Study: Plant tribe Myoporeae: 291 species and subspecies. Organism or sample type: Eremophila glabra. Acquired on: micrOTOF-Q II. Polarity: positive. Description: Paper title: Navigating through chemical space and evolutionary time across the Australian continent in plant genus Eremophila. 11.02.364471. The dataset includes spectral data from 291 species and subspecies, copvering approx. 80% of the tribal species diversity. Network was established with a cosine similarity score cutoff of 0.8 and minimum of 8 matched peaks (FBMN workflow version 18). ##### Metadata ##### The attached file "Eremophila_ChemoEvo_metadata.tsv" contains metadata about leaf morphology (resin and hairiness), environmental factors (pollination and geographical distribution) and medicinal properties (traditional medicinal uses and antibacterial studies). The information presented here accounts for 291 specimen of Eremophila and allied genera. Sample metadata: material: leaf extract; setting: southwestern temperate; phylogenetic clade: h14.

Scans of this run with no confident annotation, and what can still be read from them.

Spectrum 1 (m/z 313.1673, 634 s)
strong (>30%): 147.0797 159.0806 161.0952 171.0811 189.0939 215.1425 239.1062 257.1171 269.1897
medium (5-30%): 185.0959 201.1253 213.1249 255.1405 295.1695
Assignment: Likely calcium adduct ion: CaC13H27N3O3+.

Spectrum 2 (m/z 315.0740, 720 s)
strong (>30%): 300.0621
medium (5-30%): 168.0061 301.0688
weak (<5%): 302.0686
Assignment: Reads as metal adduct ion.

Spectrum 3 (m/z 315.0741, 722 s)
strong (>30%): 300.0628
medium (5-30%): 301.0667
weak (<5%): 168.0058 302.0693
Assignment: Reads as metal adduct ion.

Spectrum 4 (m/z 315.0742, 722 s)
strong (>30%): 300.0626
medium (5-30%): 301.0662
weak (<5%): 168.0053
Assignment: Reads as metal adduct ion.

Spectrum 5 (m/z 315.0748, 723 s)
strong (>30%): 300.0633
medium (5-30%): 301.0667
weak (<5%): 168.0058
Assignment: Reads as metal adduct ion.

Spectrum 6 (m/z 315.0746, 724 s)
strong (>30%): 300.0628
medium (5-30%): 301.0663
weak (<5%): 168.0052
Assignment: Reads as metal adduct ion.

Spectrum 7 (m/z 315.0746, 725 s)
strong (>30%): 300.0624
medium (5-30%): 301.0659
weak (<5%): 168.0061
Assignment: Reads as metal adduct ion.

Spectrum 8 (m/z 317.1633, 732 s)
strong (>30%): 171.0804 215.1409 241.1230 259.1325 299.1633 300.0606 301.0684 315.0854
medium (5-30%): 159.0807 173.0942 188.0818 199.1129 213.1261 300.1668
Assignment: Likely calcium adduct ion: CaC14H29O5+.

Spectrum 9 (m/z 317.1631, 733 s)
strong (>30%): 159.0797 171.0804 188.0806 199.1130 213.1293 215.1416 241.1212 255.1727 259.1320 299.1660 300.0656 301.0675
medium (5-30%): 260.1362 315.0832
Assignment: Likely calcium adduct ion: CaC14H29O5+.

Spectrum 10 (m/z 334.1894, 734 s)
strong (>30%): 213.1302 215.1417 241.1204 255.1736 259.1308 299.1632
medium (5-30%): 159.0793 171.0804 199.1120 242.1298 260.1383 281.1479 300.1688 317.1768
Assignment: Likely calcium adduct ion: CaC15H31N2O2Na+.

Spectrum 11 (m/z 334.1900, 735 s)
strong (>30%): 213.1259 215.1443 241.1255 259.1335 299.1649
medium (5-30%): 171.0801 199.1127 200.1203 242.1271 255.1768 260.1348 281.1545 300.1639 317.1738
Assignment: Likely calcium adduct ion: CaC15H31N2O2Na+.

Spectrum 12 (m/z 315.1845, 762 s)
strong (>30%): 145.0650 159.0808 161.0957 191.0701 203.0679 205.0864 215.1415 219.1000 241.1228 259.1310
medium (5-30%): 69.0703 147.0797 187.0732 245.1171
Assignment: Likely calcium adduct ion: CaC15H31O4+.

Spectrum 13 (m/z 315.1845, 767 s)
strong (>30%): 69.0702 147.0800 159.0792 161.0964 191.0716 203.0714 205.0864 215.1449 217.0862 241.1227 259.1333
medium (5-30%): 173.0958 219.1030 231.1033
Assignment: Likely calcium adduct ion: CaC13H32O4Na+.

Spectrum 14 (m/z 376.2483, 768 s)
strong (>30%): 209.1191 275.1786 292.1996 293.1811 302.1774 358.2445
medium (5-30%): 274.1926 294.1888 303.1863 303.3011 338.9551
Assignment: Ion formula probably C22H34NO4+. A better scan would help confirm this.

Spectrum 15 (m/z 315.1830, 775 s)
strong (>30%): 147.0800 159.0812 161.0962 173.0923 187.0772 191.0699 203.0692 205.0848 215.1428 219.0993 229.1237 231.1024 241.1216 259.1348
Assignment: Likely calcium adduct ion: CaC13H32O4Na+.
